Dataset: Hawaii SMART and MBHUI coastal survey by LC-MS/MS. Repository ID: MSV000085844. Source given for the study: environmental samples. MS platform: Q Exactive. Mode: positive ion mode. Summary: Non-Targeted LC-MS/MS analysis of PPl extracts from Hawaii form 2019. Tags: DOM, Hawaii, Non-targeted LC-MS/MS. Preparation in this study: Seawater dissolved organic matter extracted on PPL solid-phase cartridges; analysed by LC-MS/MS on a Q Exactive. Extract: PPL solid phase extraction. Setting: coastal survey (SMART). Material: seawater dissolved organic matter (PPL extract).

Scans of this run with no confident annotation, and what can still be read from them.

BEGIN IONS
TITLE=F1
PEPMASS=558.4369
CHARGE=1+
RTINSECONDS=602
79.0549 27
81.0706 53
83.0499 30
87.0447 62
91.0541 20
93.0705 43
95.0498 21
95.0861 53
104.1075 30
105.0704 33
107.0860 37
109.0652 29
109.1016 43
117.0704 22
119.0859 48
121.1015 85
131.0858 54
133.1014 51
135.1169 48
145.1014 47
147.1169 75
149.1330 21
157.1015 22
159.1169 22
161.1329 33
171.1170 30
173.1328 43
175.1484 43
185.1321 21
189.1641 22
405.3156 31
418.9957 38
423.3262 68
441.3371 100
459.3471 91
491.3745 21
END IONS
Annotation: Candidate ion formulas, none certain: C31H60NO7+, score 0.87. If C31H60NO7+: peaks explained: 491.3745 C30H51O5+, 459.3471 C29H47O4+, 441.3371 C29H45O3+, 189.1641 C14H21+, 185.1321 C14H17+, 175.1484 C13H19+, 173.1328 C13H17+, 171.1170 C13H15+, 161.1329 C12H17+, 159.1169 C12H15+, 157.1015 C12H13+, 149.1330 C11H17+, 147.1169 C11H15+, 145.1014 C11H13+, 135.1169 C10H15+, 133.1014 C10H13+, 131.0858 C10H11+, 121.1015 C9H13+, 119.0859 C9H11+, 117.0704 C9H9+, 109.1016 C8H13+, 109.0652 C7H9O+, 107.0860 C8H11+, 105.0704 C8H9+, 104.1075 C5H14NO+, 95.0861 C7H11+, 95.0498 C6H7O+, 93.0705 C7H9+, 91.0541 C7H7+, 87.0447 C4H7O2+, 83.0499 C5H7O+, 81.0706 C6H9+, 79.0549 C6H7+. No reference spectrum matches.

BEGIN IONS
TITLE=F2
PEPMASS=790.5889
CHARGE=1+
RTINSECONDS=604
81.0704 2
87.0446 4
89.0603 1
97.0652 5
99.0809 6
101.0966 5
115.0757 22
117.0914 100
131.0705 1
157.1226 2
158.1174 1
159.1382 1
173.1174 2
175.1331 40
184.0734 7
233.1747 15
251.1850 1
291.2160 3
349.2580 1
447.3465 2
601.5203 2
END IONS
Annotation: Likely CC(O)COC(C)COC(C)COC(C)COC(C)COC(C)COC(C)COC(C)COC(C)COC(C)COC(C)COC(C)COC(C)CO (C39H80O14, [M+NH4]+). Likely class: Organooxygen compounds. (p = 0.76).
Peaks: m/z 233.1747 C12H25O4+ | m/z 175.1331 C9H19O3+ | m/z 117.0914 C6H13O2+ | m/z 115.0757 C6H11O2+ | m/z 101.0966 C6H13O+ | m/z 99.0809 C6H11O+ | m/z 97.0652 C6H9O+ | m/z 87.0446 C4H7O2+
Chance of each structure for C39H80O14 [M+NH4]+: CC(O)COC(C)COC(C)COC(C)COC(C)COC(C)COC(C)COC(C)COC(C)COC(C)COC(C)COC(C)COC(C)CO: 0.76 | not listed: 0.24

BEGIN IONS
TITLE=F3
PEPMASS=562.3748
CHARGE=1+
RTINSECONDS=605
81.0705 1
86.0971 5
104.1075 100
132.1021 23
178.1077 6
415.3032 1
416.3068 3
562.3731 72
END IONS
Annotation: [M+H]+ of C32H51NO7; a weak lead is LDGCC 22:6, CCC=CCC=CCC=CCC=CCC=CCC=CCCC(=O)OCC(O)COC(OCC[N+](C)(C)C)C(=O)[O-] or something close to it. Likely class: Glycerolipids. (p = 0.66).
Peaks: m/z 562.3731 C32H52NO7+ (precursor) | m/z 178.1077 C7H16NO4+ | m/z 132.1021 C6H14NO2+ | m/z 104.1075 C5H14NO+ | m/z 86.0971 C5H12N+
Chance of each structure for C32H51NO7 [M+H]+: LDGCC 22:6, CCC=CCC=CCC=CCC=CCC=CCC=CCCC(=O)OCC(O)COC(OCC[N+](C)(C)C)C(=O)[O-]: 0.66 | CCC=CCC=CCC=CCC=CCC=CCC=CCCC(=O)OC(CO)COC(OCC[N+](C)(C)C)C(=O)[O-] (in silico): 0.03 | not listed: 0.31

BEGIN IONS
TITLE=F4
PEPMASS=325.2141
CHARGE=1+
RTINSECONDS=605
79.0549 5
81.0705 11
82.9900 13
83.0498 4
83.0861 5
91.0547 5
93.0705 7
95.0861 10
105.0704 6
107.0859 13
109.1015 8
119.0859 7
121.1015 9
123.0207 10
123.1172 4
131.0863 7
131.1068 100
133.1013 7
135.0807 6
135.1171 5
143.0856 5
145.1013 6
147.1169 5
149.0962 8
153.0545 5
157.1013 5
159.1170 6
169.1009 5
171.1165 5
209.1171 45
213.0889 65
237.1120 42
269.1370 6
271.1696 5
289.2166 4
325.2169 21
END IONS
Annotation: Ion formula probably C15H34O5P+. A better scan would help confirm this. (p = 0.76).
Peaks: m/z 325.2169 C15H34O5P+ (precursor) | m/z 213.0889 C7H18O5P+ | m/z 171.1165 C13H15+ | m/z 159.1170 C12H15+ | m/z 157.1013 C12H13+ | m/z 149.0962 C10H13O+ | m/z 147.1169 C11H15+ | m/z 145.1013 C11H13+ | m/z 143.0856 C11H11+ | m/z 135.1171 C10H15+ | m/z 135.0807 C9H11O+ | m/z 133.1013 C10H13+ | m/z 131.1068 C7H15O2+ | m/z 131.0863 C10H11+ | m/z 123.1172 C9H15+ | m/z 123.0207 C3H8O3P+ | m/z 121.1015 C9H13+ | m/z 119.0859 C9H11+ | m/z 109.1015 C8H13+ | m/z 107.0859 C8H11+ | m/z 105.0704 C8H9+ | m/z 95.0861 C7H11+ | m/z 93.0705 C7H9+ | m/z 91.0547 C7H7+ | m/z 83.0861 C6H11+ | m/z 83.0498 C5H7O+ | m/z 82.9900 H4O3P+ | m/z 81.0705 C6H9+ | m/z 79.0549 C6H7+

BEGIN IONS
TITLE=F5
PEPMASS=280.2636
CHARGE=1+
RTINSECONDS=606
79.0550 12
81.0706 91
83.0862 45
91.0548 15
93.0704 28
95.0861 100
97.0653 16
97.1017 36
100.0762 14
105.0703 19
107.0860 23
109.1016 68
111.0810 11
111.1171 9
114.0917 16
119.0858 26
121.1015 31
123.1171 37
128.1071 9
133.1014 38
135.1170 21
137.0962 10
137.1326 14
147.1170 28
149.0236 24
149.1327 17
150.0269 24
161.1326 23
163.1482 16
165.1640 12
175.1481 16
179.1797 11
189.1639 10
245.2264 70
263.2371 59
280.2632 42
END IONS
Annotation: Likely the lipid FA 18:2 amide (C18H33NO, [M+H]+). (p = 0.79).
Peaks: m/z 280.2632 C18H34NO+ (precursor) | m/z 263.2371 C18H31O+ (NH3 lost) | m/z 245.2264 C18H29+ (H2O + NH3 lost) | m/z 179.1797 C13H23+ | m/z 165.1640 C12H21+ | m/z 163.1482 C12H19+ | m/z 149.1327 C11H17+ | m/z 147.1170 C11H15+ | m/z 137.1326 C10H17+ | m/z 137.0962 C9H13O+ | m/z 135.1170 C10H15+ | m/z 133.1014 C10H13+ | m/z 128.1071 C7H14NO+ | m/z 123.1171 C9H15+ | m/z 121.1015 C9H13+ | m/z 119.0858 C9H11+ | m/z 114.0917 C6H12NO+ | m/z 111.1171 C8H15+ | m/z 111.0810 C7H11O+ | m/z 109.1016 C8H13+ | m/z 107.0860 C8H11+ | m/z 105.0703 C8H9+ | m/z 100.0762 C5H10NO+ | m/z 97.1017 C7H13+ | m/z 97.0653 C6H9O+ | m/z 95.0861 C7H11+ | m/z 93.0704 C7H9+ | m/z 91.0548 C7H7+ | m/z 83.0862 C6H11+ | m/z 81.0706 C6H9+ | m/z 79.0550 C6H7+

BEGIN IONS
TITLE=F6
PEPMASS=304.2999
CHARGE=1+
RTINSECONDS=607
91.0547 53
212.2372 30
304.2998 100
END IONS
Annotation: [M]+ of C21H38N: Benzododecinium, CCCCCCCCCCCC[N+](C)(C)Cc1ccccc1, or an isomer much like it. Likely class: Benzene and substituted derivatives. (p = 0.97).
Peaks: m/z 304.2998 C21H38N+ (precursor) | m/z 212.2372 C14H30N+ (C7H8 lost) | m/z 91.0547 C7H7+
Chance of each structure for C21H38N [M]+: Benzododecinium, CCCCCCCCCCCC[N+](C)(C)Cc1ccccc1: 0.97 | not listed: 0.03

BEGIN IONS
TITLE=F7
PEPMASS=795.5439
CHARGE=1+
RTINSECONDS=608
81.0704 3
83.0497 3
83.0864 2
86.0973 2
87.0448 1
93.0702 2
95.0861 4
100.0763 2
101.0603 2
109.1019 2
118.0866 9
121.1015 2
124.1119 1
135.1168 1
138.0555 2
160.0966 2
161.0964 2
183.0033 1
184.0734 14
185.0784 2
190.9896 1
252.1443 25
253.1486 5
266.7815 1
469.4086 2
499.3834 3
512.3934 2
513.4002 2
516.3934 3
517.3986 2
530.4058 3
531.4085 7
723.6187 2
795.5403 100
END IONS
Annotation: Small ions: 138.0555 C7H8NO2+, 135.1168 C10H15+, 124.1119 C8H14N+, 121.1015 C9H13+, 118.0866 C5H12NO2+, 109.1019 C8H13+, 101.0603 C5H9O2+, 100.0763 C5H10NO+, 95.0861 C7H11+, 93.0702 C7H9+, 83.0497 C5H7O+, 81.0704 C6H9+. Formula: undetermined. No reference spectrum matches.

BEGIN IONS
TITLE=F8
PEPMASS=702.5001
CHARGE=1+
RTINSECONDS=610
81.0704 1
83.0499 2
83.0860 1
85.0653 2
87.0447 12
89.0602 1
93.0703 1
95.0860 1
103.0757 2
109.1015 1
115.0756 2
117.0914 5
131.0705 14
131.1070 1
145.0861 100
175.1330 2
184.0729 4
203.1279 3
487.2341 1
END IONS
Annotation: Likely formula C34H68O13 ([M+NH4]+, ion C34H72NO13+). (p = 0.73).
Peaks: m/z 145.0861 C7H13O3+ | m/z 131.0705 C6H11O3+ | m/z 117.0914 C6H13O2+ | m/z 87.0447 C4H7O2+

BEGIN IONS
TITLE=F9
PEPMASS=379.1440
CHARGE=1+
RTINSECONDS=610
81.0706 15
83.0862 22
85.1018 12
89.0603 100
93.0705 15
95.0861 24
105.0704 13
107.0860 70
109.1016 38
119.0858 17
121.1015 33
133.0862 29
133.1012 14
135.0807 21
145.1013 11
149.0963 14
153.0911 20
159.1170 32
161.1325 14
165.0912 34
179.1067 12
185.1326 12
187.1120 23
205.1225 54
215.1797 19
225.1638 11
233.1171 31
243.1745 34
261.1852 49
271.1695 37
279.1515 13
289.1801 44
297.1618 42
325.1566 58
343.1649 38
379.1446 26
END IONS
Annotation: Ion formula probably C18H29Cl2O4+. (p = 0.64).
Peaks: m/z 379.1446 C18H29Cl2O4+ (precursor) | m/z 325.1566 C18H26ClO3+ (H3ClO lost) | m/z 297.1618 C17H26ClO2+ (CH3ClO2 lost) | m/z 279.1515 C17H24ClO+ (CH5ClO3 lost) | m/z 261.1852 C17H25O2+ | m/z 243.1745 C17H23O+ | m/z 225.1638 C17H21+ | m/z 215.1797 C16H23+ | m/z 205.1225 C13H17O2+ | m/z 187.1120 C13H15O+ | m/z 185.1326 C14H17+ | m/z 179.1067 C11H15O2+ | m/z 165.0912 C10H13O2+ | m/z 161.1325 C12H17+ | m/z 159.1170 C12H15+ | m/z 153.0911 C9H13O2+ | m/z 149.0963 C10H13O+ | m/z 145.1013 C11H13+ | m/z 135.0807 C9H11O+ | m/z 133.1012 C10H13+ | m/z 121.1015 C9H13+ | m/z 119.0858 C9H11+ | m/z 109.1016 C8H13+ | m/z 107.0860 C8H11+ | m/z 105.0704 C8H9+ | m/z 95.0861 C7H11+ | m/z 93.0705 C7H9+ | m/z 85.1018 C6H13+ | m/z 83.0862 C6H11+ | m/z 81.0706 C6H9+

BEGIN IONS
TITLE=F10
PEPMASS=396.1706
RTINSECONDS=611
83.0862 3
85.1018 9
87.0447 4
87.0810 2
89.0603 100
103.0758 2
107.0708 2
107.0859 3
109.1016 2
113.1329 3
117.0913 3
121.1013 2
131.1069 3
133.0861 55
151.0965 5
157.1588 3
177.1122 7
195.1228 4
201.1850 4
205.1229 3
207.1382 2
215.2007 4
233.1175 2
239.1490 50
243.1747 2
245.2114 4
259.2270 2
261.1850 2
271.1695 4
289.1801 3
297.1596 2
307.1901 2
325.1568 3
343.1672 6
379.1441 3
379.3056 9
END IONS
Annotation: Ion formula probably C18H32Cl2NO4+. (p = 0.80).
Peaks: m/z 245.2114 C14H29O3+ | m/z 215.2007 C13H27O2+ | m/z 151.0965 C6H15O4+ | m/z 85.1018 C6H13+

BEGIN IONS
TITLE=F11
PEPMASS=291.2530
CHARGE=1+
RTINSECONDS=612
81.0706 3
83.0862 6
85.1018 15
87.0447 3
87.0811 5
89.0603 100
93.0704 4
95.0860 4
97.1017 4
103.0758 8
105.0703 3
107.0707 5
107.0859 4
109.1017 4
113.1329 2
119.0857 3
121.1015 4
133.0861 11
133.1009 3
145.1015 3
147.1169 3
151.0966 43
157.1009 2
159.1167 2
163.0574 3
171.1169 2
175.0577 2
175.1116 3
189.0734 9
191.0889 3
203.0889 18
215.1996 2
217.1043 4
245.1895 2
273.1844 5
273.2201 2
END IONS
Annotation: [M+H]+ of C16H34O4; a weak lead is 2-[2-(2-decoxyethoxy)ethoxy]ethanol, CCCCCCCCCCOCCOCCOCCO or something close to it. Likely class: Organooxygen compounds. (p = 0.52).
Peaks: m/z 151.0966 C6H15O4+ | m/z 107.0707 C4H11O3+ | m/z 103.0758 C5H11O2+ | m/z 97.1017 C7H13+ | m/z 95.0860 C7H11+ | m/z 87.0811 C5H11O+ | m/z 85.1018 C6H13+ | m/z 83.0862 C6H11+
Chance of each structure for C16H34O4 [M+H]+: 2-[2-(2-decoxyethoxy)ethoxy]ethanol, CCCCCCCCCCOCCOCCOCCO: 0.52 | 2-[2-[2-(8-methylnonoxy)ethoxy]ethoxy]ethanol, CC(C)CCCCCCCOCCOCCOCCO: 0.07 | 2-[2-[2-(3-methylnonoxy)ethoxy]ethoxy]ethanol, CCCCCCC(C)CCOCCOCCOCCO: 0.03 | 2-[2-[2-(7-methylnonoxy)ethoxy]ethoxy]ethanol, CCC(C)CCCCCCOCCOCCOCCO: 0.03 | not listed: 0.35

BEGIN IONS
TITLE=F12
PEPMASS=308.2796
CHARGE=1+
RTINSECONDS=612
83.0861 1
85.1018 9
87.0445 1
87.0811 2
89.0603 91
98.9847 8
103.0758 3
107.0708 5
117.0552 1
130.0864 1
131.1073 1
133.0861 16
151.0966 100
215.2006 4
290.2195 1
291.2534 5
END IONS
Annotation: [M+NH4]+ of C16H34O4; a weak lead is 2-[2-(2-decoxyethoxy)ethoxy]ethanol, CCCCCCCCCCOCCOCCOCCO or something close to it. Likely class: Organooxygen compounds. (p = 0.56).
Peaks: m/z 291.2534 C16H35O4+ (NH3 lost) | m/z 151.0966 C6H15O4+ | m/z 107.0708 C4H11O3+ | m/z 85.1018 C6H13+
Chance of each structure for C16H34O4 [M+NH4]+: 2-[2-(2-decoxyethoxy)ethoxy]ethanol, CCCCCCCCCCOCCOCCOCCO: 0.56 | 2-[2-[2-(8-methylnonoxy)ethoxy]ethoxy]ethanol, CC(C)CCCCCCCOCCOCCOCCO: 0.11 | not listed: 0.33

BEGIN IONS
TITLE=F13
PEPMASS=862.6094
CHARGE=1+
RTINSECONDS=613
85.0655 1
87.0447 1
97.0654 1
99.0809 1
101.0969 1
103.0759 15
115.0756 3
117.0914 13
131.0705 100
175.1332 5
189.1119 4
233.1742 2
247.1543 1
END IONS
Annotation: Ion formula probably C42H88NO16+. (p = 0.57).
Peaks: m/z 189.1119 C9H17O4+ | m/z 175.1332 C9H19O3+ | m/z 131.0705 C6H11O3+ | m/z 117.0914 C6H13O2+ | m/z 103.0759 C5H11O2+
Chance of each structure for C42H84O16 [M+NH4]+: CC(O)COC(C)COC(C)COC(C)COC(C)COC(C)COC(C)COC(C)COC(C)COC(C)COC(C)COC(C)COC(C)COC(C)C(=O)O (in silico): 0.08 | CC(O)COC(C)COC(C)COC(C)COC(C)COC(C)COC(C)COC(C)COC(C)COC(C)COC(C)COC(C)COC(C)COCCC(=O)O: 0.05 | not listed: 0.87

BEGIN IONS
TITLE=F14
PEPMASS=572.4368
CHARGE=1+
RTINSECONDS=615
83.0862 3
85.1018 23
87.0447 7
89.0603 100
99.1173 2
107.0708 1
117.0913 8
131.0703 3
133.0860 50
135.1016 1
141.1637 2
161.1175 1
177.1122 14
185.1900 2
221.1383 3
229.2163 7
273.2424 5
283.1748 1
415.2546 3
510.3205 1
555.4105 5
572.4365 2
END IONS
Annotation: [M+NH4]+ of C28H58O10; a weak lead is CCCCCCCCCCOCCOCCOCCOCCOCCOCCOCCOCCOCCO or something close to it. Likely class: Organooxygen compounds. (p = 0.52).
Peaks: m/z 572.4365 C28H62NO10+ (precursor) | m/z 555.4105 C28H59O10+ (NH3 lost) | m/z 273.2424 C16H33O3+ | m/z 229.2163 C14H29O2+ | m/z 177.1122 C8H17O4+ | m/z 133.0860 C6H13O3+ | m/z 117.0913 C6H13O2+ | m/z 89.0603 C4H9O2+ | m/z 87.0447 C4H7O2+ | m/z 85.1018 C6H13+
Chance of each structure for C28H58O10 [M+NH4]+: CCCCCCCCCCOCCOCCOCCOCCOCCOCCOCCOCCOCCO: 0.52 | CC(C)CCCCCCCOCCOCCOCCOCCOCCOCCOCCOCCOCCO: 0.04 | not listed: 0.44

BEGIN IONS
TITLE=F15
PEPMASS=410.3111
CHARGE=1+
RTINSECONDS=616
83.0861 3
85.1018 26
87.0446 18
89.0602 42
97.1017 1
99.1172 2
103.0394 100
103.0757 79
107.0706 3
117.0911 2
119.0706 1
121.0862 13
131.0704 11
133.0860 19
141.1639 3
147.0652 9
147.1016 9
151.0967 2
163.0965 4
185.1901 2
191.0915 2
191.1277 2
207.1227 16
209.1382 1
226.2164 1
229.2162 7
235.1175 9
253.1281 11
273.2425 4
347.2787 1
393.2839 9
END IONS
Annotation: [M+NH4]+ of C20H40O7; a weak lead is 2-[2-[2-[2-(2-decoxyethoxy)ethoxy]ethoxy]ethoxy]acetic acid, CCCCCCCCCCOCCOCCOCCOCCOCC(=O)O or something close to it. Likely class: Carboxylic acids and derivatives. (p = 0.63).
Peaks: m/z 273.2425 C16H33O3+ | m/z 253.1281 C10H21O7+ | m/z 229.2162 C14H29O2+ | m/z 207.1227 C9H19O5+ | m/z 163.0965 C7H15O4+ | m/z 147.1016 C7H15O3+ | m/z 147.0652 C6H11O4+ | m/z 133.0860 C6H13O3+ | m/z 131.0704 C6H11O3+ | m/z 121.0862 C5H13O3+ | m/z 103.0757 C5H11O2+ | m/z 103.0394 C4H7O3+ | m/z 89.0602 C4H9O2+ | m/z 87.0446 C4H7O2+ | m/z 85.1018 C6H13+
Chance of each structure for C20H40O7 [M+NH4]+: 2-[2-[2-[2-(2-decoxyethoxy)ethoxy]ethoxy]ethoxy]acetic acid, CCCCCCCCCCOCCOCCOCCOCCOCC(=O)O: 0.63 | not listed: 0.37
